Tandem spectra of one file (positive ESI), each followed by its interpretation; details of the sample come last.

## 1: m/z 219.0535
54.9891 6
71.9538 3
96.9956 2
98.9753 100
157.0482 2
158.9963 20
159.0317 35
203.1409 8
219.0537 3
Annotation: Reads as metal adduct ion. Confidence 0.60. RT 0.5 min.

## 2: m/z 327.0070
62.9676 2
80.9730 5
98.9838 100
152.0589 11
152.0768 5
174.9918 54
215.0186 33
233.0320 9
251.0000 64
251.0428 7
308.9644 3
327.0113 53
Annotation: Best ion formula, uncertain: C9H19Cl3O4P+. RT 0.6 min.

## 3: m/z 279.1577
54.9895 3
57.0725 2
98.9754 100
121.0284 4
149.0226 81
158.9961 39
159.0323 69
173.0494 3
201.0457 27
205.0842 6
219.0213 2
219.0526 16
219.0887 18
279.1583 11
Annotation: Likely calcium adduct ion: CaC10H27N2O4+. Confidence 0.73. RT 1.1 min.

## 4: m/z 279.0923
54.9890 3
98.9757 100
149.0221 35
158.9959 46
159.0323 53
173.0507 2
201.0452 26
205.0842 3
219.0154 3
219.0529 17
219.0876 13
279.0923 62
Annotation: Precursor loses C6H6 to 201.0452. Ion formula C18H16OP+; adduct and structure open. Much of the strong signal is not assigned to this ion. RT 1.3 min.

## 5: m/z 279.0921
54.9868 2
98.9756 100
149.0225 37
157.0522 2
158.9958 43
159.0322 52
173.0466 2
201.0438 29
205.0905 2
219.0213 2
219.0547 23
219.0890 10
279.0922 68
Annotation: Precursor loses C6H6 to 201.0438. Best ion formula, uncertain: C18H16OP+. The call may need more than this one scan. Much of the strong signal is not assigned to this ion. RT 2.4 min.

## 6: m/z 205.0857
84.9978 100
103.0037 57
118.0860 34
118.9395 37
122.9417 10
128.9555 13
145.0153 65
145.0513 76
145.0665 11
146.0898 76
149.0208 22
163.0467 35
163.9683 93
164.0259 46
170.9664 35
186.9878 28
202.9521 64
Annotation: Best ion formula, uncertain: C12H13O3+. The call may need more than this one scan. Much of the strong signal is not assigned to this ion. RT 3.4 min.

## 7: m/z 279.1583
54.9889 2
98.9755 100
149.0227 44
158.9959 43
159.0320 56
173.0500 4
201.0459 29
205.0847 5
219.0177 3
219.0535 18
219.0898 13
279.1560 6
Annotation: Likely calcium adduct ion: CaC10H27N2O4+. Confidence 0.73. RT 3.4 min.

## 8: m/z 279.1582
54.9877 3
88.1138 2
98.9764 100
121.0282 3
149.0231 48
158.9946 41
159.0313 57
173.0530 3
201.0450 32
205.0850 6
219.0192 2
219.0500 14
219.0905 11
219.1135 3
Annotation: Best ion formula, uncertain: C16H23O4+. Possibly formed in the source. Much of the strong signal is not assigned to this ion. RT 3.6 min.

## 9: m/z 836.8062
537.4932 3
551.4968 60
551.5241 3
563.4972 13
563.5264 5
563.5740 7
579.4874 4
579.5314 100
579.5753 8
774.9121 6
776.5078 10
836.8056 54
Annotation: Best ion formula, uncertain: C53H106NO5+. RT 11.2 min.

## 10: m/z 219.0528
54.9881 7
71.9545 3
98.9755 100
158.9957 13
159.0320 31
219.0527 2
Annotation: Reads as metal adduct ion. Confidence 0.60. RT 18.4 min.

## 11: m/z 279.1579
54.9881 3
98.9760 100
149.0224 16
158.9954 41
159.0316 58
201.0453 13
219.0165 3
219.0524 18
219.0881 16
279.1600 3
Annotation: Likely calcium adduct ion: CaC10H27N2O4+. Confidence 0.73. RT 18.5 min.

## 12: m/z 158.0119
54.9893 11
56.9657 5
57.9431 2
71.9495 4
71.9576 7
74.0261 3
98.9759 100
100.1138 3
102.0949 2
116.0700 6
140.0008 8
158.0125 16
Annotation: Reads as inorganic or metal-containing ion. Confidence 0.80. RT 18.5 min.

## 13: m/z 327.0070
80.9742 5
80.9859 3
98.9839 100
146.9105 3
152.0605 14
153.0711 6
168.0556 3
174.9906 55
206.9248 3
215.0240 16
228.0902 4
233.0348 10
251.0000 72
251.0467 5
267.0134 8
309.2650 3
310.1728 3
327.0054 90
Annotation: Ion C9H19Cl3O4P+, likely [M+H]+ of C9H18Cl3O4P; structure open. RT 18.5 min.

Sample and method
Source: Homo sapiens
Material: plasma
Data set: Metabolomics Workbench ST000708 - GNPS - Metabolic effects of weight reduction of very low energy diet vs dietary counseling
